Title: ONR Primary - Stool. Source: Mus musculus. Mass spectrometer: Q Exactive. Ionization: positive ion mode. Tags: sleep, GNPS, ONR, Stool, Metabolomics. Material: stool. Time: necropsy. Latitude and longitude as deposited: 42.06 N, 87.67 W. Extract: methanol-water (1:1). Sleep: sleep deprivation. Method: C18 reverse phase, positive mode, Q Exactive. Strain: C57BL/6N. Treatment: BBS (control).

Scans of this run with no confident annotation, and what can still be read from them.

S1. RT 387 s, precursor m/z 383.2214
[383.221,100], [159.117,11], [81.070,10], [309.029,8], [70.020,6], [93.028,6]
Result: Best ion formula, uncertain: C24H31O4+. (p = 0.61).
Peak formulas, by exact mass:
  81.070 = C6H9+
  159.117 = C12H15+
  383.221 = precursor
Ranked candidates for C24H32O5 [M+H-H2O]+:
  Marinobufagenin, CC12CCC(O)CC1(O)CCC1C2CCC2(C)C(c3ccc(=O)oc3)CC3OC312 (0.11)
  something else (0.89)

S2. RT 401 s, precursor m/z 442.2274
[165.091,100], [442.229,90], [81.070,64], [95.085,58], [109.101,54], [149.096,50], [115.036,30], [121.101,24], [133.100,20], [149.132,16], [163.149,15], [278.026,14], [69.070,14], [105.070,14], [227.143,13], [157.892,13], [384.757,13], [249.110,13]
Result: [M+Na]+ of C24H34O6; best candidate, uncertain: COCC(Cc1ccc(OC)c(OC)c1)C(COC)Cc1ccc(OC)c(OC)c1. The selected precursor is its M+1 isotope peak. (p = 0.52)

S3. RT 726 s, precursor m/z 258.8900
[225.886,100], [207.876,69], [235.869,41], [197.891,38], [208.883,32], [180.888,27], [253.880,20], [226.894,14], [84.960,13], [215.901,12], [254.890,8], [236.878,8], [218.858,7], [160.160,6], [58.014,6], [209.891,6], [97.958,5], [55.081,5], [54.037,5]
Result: Likely inorganic or metal-containing ion. (p = 0.80)
